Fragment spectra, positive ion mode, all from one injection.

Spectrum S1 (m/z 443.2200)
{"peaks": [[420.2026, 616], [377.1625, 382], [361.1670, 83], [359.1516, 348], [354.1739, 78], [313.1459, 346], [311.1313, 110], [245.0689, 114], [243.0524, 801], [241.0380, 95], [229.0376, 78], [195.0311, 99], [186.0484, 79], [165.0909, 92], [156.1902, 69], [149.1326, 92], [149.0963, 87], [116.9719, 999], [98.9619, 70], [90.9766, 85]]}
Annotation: Low-mass fragments fit 149.1326 C11H17+, 149.0963 C10H13O+. Formula: undetermined. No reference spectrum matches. Retention time: 474 s.

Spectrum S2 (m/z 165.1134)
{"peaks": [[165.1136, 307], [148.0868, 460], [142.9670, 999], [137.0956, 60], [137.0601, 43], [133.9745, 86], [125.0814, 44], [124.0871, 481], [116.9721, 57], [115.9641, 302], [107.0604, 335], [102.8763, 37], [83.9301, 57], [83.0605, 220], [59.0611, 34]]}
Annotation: Tentative composition C8H13N4+. Confidence 0.80. Retention time: 482 s.
Peak formulas, by exact mass: 83.0605 C4H7N2+ (loss of C4H6N2) | 107.0604 C6H7N2+ (loss of C2H6N2) | 124.0871 C6H10N3+ (loss of C2H3N) | 125.0814 C5H9N4+ (loss of C3H4) | 148.0868 C8H10N3+ (loss of NH3) | 165.1136 C8H13N4+ precursor

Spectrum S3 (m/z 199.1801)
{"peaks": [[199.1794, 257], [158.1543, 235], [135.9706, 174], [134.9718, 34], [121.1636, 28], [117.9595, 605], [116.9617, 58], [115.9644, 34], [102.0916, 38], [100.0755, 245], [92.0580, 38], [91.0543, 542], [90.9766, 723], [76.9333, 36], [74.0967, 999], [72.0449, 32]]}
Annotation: Tentative composition C11H23N2O+. Class: Organic carbonic acids and derivatives. Confidence 0.61. Retention time: 483 s.
Chance of each structure for C11H22N2O [M+H]+: 3-cyclohexyl-1,1-diethylurea, CCN(CC)C(=O)NC1CCCCC1, p=0.49 | something else, p=0.51
Peak formulas, by exact mass: 74.0967 C4H12N+ (loss of C7H11NO) | 91.0543 C7H7+ (loss of C4H16N2O) | 100.0755 C5H10NO+ (loss of C6H13N) | 158.1543 C9H20NO+ (loss of C2H3N) | 199.1794 C11H23N2O+ precursor

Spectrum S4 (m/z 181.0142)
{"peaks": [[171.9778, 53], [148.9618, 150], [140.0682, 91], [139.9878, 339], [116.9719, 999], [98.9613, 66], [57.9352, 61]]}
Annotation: Likely inorganic or metal-containing ion. Confidence 0.80. Retention time: 486 s.

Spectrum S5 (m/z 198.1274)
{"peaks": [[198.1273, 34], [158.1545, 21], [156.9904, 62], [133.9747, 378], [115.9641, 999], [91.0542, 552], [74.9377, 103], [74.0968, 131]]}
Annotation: Composition C14H16N+; not identified further. Much of the strong signal is not assigned to this ion. Retention time: 488 s.

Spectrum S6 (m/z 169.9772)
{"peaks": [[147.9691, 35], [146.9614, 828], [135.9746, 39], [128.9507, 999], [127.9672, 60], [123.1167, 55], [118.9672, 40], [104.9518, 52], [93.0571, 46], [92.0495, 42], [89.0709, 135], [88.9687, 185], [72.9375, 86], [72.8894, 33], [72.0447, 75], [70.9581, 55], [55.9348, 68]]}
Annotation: Likely inorganic or metal-containing ion. Confidence 0.80. Retention time: 490 s.

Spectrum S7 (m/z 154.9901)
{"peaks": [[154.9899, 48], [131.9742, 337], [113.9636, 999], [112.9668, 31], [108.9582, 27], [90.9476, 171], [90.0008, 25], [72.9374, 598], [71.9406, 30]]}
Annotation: Likely inorganic or metal-containing ion. Confidence 0.80. Retention time: 491 s.

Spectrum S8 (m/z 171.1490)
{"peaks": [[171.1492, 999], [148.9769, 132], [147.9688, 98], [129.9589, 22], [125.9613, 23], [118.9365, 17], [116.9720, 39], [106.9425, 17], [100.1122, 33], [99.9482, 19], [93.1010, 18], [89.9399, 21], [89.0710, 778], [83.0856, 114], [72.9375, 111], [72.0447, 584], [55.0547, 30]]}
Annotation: Tentatively 3-Cyclohexyl-1,1-dimethylurea, CN(C)C(=O)NC1CCCCC1 (C9H18N2O, [M+H]+). Confidence 0.58. Retention time: 492 s.
Chance of each structure for C9H18N2O [M+H]+: 3-Cyclohexyl-1,1-dimethylurea, CN(C)C(=O)NC1CCCCC1, p=0.58 | something else, p=0.42
Peak formulas, by exact mass: 72.0447 C3H6NO+ (loss of C6H13N) | 83.0856 C6H11+ (loss of C3H8N2O) | 89.0710 C3H9N2O+ (loss of C6H10) | 100.1122 C6H14N+ (loss of C3H5NO) | 171.1492 C9H19N2O+ precursor

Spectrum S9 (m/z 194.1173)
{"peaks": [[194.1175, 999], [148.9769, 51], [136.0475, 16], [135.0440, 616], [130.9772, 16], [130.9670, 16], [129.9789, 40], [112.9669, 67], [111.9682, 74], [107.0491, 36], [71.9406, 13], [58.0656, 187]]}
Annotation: Likely formula C11H16NO2 ([M]+, ion C11H16NO2+). Confidence 0.74. Retention time: 494 s.
Chance of each structure for C11H16NO2 [M]+: (4-carboxyphenyl)methyl-trimethylazanium, C[N+](C)(C)Cc1ccc(C(=O)O)cc1, p=0.53 | something else, p=0.47
Peak formulas, by exact mass: 58.0656 C3H8N+ (loss of C8H8O2) | 107.0491 C7H7O+ (loss of C4H9NO) | 135.0440 C8H7O2+ (loss of C3H9N) | 194.1175 C11H16NO2+ precursor

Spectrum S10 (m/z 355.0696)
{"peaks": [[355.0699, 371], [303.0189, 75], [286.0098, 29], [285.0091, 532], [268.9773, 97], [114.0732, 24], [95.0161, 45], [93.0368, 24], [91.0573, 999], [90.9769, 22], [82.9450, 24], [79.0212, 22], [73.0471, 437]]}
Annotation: Likely siloxane background ion. Confidence 0.95. Retention time: 495 s.

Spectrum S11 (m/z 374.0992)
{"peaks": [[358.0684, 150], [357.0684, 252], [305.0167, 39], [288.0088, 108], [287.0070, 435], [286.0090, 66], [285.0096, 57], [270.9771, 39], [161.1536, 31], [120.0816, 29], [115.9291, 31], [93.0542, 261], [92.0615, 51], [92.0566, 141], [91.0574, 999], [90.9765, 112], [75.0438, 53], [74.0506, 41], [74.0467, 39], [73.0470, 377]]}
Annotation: Low-mass fragments fit 93.0542 C3H9O3+, 75.0438 C3H7O2+. Formula: undetermined. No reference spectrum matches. Retention time: 496 s.

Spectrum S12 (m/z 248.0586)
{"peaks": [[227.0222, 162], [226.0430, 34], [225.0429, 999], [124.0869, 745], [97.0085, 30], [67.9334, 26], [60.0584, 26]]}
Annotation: Likely siloxane background ion. Confidence 0.95. Retention time: 496 s.

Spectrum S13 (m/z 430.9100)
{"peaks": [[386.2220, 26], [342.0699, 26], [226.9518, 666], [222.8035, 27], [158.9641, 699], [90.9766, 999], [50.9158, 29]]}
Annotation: Likely inorganic or metal-containing ion. Confidence 0.80. Retention time: 498 s.

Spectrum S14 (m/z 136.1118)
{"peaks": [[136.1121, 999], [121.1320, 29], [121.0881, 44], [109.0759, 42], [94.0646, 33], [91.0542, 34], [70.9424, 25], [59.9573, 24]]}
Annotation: Composition C9H14N+; not identified further. Retention time: 503 s.

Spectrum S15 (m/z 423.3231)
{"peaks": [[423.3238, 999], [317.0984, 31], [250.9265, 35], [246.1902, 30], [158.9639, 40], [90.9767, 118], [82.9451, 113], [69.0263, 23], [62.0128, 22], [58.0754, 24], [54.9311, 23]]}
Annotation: Composition C27H44NaO2+; not identified further. Another ion of the same compound would help confirm this. Retention time: 504 s.

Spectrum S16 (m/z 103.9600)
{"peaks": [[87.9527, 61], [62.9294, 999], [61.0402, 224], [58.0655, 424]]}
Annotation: Likely inorganic or metal-containing ion. This scan alone may not settle the call. Confidence 0.78. Retention time: 506 s.

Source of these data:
Species: Rattus norvegicus
Acquired on: Q Exactive
Preparation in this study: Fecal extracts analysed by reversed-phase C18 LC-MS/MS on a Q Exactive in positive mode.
Run details: treatment: prebiotic diet; setting: chronic disruption of rhythms; material: feces
Data set: ONR Primary - Rat - fecal
Keywords: ONR, Stool, metabolomics, sleep, GNPS
